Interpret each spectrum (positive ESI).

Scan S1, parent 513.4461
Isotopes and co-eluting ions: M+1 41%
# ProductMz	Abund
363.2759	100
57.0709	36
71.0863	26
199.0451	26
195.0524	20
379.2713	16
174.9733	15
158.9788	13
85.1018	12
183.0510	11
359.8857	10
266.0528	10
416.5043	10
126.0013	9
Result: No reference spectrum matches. No formula scored well. Small ions: 85.1018 C6H13+, 71.0863 C5H11+. RT 929 s. Energy setting: 30.

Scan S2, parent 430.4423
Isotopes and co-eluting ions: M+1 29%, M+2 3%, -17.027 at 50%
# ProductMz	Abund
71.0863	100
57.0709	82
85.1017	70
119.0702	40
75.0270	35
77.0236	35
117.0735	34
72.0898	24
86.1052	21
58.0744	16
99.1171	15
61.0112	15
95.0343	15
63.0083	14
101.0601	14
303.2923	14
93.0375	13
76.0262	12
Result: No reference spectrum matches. No formula scored well. Small ions: 119.0702 C5H11O3+, 101.0601 C5H9O2+, 99.1171 C7H15+, 85.1017 C6H13+, 77.0236 C2H5O3+, 71.0863 C5H11+. RT 931 s. Energy setting: 30.

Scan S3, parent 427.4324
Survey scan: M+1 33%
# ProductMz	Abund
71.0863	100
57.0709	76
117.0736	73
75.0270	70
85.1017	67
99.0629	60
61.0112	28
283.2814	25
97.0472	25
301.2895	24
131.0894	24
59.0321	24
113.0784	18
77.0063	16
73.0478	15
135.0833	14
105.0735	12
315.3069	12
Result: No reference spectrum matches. No formula scored well. Small ions: 85.1017 C6H13+, 71.0863 C5H11+. RT 928 s. Energy setting: 30.

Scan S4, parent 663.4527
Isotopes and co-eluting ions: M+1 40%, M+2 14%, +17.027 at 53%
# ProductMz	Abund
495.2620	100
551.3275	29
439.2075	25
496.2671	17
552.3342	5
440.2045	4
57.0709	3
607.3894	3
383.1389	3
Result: Tentative composition C42H64O4P+. This spectrum alone may not be enough to confirm it. RT 928 s. Energy setting: 30.

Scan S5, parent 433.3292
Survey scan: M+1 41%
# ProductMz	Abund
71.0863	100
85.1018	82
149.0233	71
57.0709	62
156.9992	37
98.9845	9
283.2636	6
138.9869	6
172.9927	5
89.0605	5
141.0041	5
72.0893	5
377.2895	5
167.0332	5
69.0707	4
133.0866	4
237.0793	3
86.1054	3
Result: Tentative composition C27H45O4+. Class: Benzene and substituted derivatives. Confidence 0.77. RT 930 s. Energy setting: 30.
Peak assignments: m/z 283.2636 C18H35O2+ loss of C9H10O2; m/z 149.0233 C8H5O3+; m/z 85.1018 C6H13+; m/z 71.0863 C5H11+; m/z 69.0707 C5H9+; m/z 57.0709 C4H9+

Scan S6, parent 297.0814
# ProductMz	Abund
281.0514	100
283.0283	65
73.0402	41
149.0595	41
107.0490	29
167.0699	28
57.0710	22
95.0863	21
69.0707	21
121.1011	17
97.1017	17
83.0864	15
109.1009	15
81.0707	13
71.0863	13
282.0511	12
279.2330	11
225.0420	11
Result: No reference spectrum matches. No formula scored well. Small ions: 97.1017 C7H13+, 95.0863 C7H11+, 83.0864 C6H11+, 81.0707 C6H9+, 73.0402 C2H5N2O+, 71.0863 C5H11+, 69.0707 C5H9+. RT 927 s. Energy setting: 30.

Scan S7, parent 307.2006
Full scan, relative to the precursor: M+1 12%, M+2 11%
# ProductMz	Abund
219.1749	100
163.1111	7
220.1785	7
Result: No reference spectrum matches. Tentative formulas, best first: C17H27N2O3+ 0.85. If right, neutral C17H26N2O3, [M+H]+. RT 927 s. Energy setting: 30.

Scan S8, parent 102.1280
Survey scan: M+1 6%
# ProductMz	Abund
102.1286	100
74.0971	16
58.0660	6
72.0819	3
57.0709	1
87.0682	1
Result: [M+H]+ of C6H15N, probably Triethylamine, CCN(CC)CC. Confidence 0.78. RT 931 s. Energy setting: 30.
Peak assignments: m/z 102.1286 C6H16N+ (precursor); m/z 74.0971 C4H12N+ loss of C2H4; m/z 72.0819 C4H10N+ loss of C2H6; m/z 58.0660 C3H8N+ loss of C3H8; m/z 57.0709 C4H9+ loss of C2H7N
Possible structures for C6H15N [M+H]+ (probability): 0.78 Triethylamine, CCN(CC)CC; 0.22 other

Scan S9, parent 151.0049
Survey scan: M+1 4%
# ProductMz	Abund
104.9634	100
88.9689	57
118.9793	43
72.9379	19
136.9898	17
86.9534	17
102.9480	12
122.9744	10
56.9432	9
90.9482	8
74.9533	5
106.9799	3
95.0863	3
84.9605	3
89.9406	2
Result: Likely inorganic or metal-containing ion. Confidence 0.80. RT 930 s. Energy setting: 30.

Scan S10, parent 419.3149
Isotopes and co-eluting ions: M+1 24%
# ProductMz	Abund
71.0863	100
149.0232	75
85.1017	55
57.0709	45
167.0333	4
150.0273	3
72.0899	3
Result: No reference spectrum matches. No formula scored well. Small ions: 85.1017 C6H13+, 71.0863 C5H11+. RT 927 s. Energy setting: 30.

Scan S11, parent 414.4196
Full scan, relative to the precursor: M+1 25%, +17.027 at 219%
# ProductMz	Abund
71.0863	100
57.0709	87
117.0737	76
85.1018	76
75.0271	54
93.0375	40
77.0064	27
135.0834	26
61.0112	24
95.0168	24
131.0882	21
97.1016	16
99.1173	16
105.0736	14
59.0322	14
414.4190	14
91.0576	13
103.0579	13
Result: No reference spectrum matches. No formula scored well. Small ions: 99.1173 C7H15+, 97.1016 C7H13+, 85.1018 C6H13+, 71.0863 C5H11+. RT 932 s. Energy setting: 30.

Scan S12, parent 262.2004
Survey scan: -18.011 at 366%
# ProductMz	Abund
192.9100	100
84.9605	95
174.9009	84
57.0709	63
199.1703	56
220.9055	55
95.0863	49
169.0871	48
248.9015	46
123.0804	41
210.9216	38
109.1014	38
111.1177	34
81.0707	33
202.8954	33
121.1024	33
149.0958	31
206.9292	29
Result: Tentative composition C13H28NO4+. This ion alone may not settle the call. Confidence 0.83. RT 930 s. Energy setting: 30.
Peak assignments: m/z 199.1703 C12H23O2+ loss of CH5NO2; m/z 149.0958 C10H13O+ loss of C3H15NO3; m/z 123.0804 C8H11O+ loss of C5H17NO3; m/z 121.1024 C9H13+ loss of C4H15NO4; m/z 111.1177 C8H15+ loss of C5H13NO4; m/z 109.1014 C8H13+ loss of C5H15NO4; m/z 95.0863 C7H11+ loss of C6H17NO4; m/z 81.0707 C6H9+ loss of C7H19NO4; m/z 57.0709 C4H9+

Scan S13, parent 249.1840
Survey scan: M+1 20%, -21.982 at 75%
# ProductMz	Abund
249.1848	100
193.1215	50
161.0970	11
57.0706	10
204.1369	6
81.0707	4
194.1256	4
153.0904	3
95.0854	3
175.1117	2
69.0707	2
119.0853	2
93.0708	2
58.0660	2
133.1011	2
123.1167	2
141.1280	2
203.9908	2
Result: C16H25O2+; most likely C16H24O2 as [M+H]+. No structure assigned. RT 928 s. Energy setting: 30.

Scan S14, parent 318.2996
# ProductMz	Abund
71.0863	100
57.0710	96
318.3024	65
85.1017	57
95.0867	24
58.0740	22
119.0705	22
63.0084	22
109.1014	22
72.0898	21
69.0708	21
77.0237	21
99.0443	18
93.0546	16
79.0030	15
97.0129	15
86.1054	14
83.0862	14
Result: C18H40NO3+; most likely C18H36O3 as [M+NH4]+. No structure assigned. Confidence 0.81. RT 931 s. Energy setting: 30.
Peak assignments: m/z 318.3024 C18H40NO3+ (precursor); m/z 119.0705 C5H11O3+ loss of C13H29N; m/z 109.1014 C8H13+; m/z 99.0443 C5H7O2+; m/z 95.0867 C7H11+; m/z 93.0546 C3H9O3+; m/z 85.1017 C6H13+; m/z 83.0862 C6H11+; m/z 77.0237 C2H5O3+; m/z 71.0863 C5H11+; m/z 69.0708 C5H9+; m/z 63.0084 CH3O3+; m/z 57.0710 C4H9+

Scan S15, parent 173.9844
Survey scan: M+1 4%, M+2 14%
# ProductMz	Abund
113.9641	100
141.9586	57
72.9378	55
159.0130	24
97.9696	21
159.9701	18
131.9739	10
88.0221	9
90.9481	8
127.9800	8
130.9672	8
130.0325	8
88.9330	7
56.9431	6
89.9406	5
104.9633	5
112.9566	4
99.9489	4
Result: Likely inorganic or metal-containing ion. Confidence 0.80. RT 930 s. Energy setting: 30.

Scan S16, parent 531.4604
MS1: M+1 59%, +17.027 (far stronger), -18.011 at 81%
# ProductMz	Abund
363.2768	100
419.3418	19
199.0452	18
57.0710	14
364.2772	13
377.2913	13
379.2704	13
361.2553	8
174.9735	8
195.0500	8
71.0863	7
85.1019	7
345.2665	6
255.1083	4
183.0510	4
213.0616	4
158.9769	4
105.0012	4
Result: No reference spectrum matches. No formula scored well. Small ions: 85.1019 C6H13+, 71.0863 C5H11+. RT 931 s. Energy setting: 30.

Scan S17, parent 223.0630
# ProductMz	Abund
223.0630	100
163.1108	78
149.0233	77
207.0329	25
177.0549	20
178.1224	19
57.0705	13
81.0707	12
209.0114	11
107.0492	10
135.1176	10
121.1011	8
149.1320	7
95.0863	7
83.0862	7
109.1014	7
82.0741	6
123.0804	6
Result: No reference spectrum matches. No formula scored well. Small ions: 107.0492 C7H7O+, 95.0863 C7H11+, 83.0862 C6H11+, 81.0707 C6H9+, 57.0705 C4H9+. RT 927 s. Energy setting: 30.

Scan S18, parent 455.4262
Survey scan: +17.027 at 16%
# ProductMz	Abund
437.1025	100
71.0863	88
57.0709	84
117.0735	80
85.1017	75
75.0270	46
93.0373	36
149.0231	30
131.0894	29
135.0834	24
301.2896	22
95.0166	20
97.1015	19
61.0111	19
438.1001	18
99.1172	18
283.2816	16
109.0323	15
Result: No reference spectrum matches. No formula scored well. Small ions: 99.1172 C7H15+, 97.1015 C7H13+, 85.1017 C6H13+, 71.0863 C5H11+. RT 929 s. Energy setting: 30.

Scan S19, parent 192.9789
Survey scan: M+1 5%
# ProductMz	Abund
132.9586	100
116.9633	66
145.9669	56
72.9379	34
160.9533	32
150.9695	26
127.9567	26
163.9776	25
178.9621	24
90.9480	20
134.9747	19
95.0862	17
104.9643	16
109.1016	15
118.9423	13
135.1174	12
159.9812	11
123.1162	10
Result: Likely inorganic or metal-containing ion. Confidence 0.80. RT 932 s. Energy setting: 30.

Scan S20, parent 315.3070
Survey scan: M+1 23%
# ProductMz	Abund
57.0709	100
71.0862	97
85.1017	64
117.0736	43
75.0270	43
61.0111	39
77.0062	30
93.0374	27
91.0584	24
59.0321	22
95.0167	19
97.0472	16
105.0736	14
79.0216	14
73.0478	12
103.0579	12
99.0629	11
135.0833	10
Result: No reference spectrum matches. No formula scored well. Small ions: 85.1017 C6H13+, 71.0862 C5H11+. RT 932 s. Energy setting: 30.

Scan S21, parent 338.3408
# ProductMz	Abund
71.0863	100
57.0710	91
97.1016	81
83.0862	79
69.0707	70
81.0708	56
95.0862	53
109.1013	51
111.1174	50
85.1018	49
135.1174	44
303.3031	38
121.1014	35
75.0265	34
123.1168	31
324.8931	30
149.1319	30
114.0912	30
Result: Likely the lipid FA 22:1 amide (C22H43NO, [M+H]+). Confidence 0.83. RT 928 s. Energy setting: 30.
Peak assignments: m/z 135.1174 C10H15+; m/z 123.1168 C9H15+; m/z 121.1014 C9H13+; m/z 114.0912 C6H12NO+; m/z 111.1174 C8H15+; m/z 109.1013 C8H13+; m/z 97.1016 C7H13+; m/z 95.0862 C7H11+; m/z 85.1018 C6H13+; m/z 83.0862 C6H11+; m/z 81.0708 C6H9+; m/z 71.0863 C5H11+; m/z 69.0707 C5H9+; m/z 57.0710 C4H9+

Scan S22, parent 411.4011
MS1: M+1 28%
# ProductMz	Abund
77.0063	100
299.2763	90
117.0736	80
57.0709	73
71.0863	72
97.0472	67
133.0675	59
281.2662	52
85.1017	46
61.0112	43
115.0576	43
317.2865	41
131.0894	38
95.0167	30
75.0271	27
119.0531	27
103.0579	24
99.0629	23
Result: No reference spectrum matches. No formula scored well. Small ions: 85.1017 C6H13+, 71.0863 C5H11+. RT 933 s. Energy setting: 30.

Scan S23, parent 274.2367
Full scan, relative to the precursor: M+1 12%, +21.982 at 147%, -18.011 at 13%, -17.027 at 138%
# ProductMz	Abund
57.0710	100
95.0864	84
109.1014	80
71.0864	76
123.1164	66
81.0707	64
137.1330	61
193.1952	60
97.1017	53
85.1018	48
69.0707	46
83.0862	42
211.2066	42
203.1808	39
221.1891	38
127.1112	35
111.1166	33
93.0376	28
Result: C15H32NO3+; most likely C15H28O3 as [M+NH4]+. No structure assigned. Confidence 0.88. RT 932 s. Energy setting: 30.
Peak assignments: m/z 211.2066 C14H27O+ loss of CH5NO2; m/z 203.1808 C15H23+ loss of H9NO3; m/z 193.1952 C14H25+ loss of CH7NO3; m/z 137.1330 C10H17+ loss of C5H15NO3; m/z 127.1112 C8H15O+ loss of C7H17NO2; m/z 123.1164 C9H15+ loss of C6H17NO3; m/z 111.1166 C8H15+ loss of C7H17NO3; m/z 109.1014 C8H13+ loss of C7H19NO3; m/z 97.1017 C7H13+ loss of C8H19NO3; m/z 95.0864 C7H11+ loss of C8H21NO3; m/z 85.1018 C6H13+ loss of C9H19NO3; m/z 83.0862 C6H11+ loss of C9H21NO3; m/z 81.0707 C6H9+ loss of C9H23NO3; m/z 71.0864 C5H11+; m/z 69.0707 C5H9+; m/z 57.0710 C4H9+

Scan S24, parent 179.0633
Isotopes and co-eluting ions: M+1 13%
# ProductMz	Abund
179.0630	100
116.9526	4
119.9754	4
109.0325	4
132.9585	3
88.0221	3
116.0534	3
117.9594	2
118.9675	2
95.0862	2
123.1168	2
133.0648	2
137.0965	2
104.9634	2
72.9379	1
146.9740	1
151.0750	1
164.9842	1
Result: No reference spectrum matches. No formula scored well. RT 931 s. Energy setting: 30.

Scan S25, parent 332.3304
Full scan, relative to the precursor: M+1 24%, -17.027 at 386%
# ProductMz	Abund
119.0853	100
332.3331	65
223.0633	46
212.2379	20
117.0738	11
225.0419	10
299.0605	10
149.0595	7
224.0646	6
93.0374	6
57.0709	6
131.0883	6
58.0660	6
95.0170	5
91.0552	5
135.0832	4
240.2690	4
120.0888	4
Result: C23H42N+; most likely C23H42N as [M]+. No structure assigned. A better scan would help confirm this. Confidence 0.72. RT 932 s. Energy setting: 30.
Peak assignments: m/z 332.3331 C23H42N+ (precursor); m/z 240.2690 C16H34N+ loss of C7H8; m/z 212.2379 C14H30N+ loss of C9H12; m/z 119.0853 C9H11+; m/z 91.0552 C7H7+; m/z 58.0660 C3H8N+; m/z 57.0709 C4H9+

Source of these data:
Organism: Homo sapiens
Instrument: Agilent 6545 QTOF
Sample: genotype: KDM2B knockdown (shKDM2B); extract: 80% methanol; material: breast cancer cells; strain: MDA-MB-231; chromatography: Reversed phase; Agilent InfityLab Poroshell 120 SB-C18 (100 x 2.1mm, 2.7um)
Study: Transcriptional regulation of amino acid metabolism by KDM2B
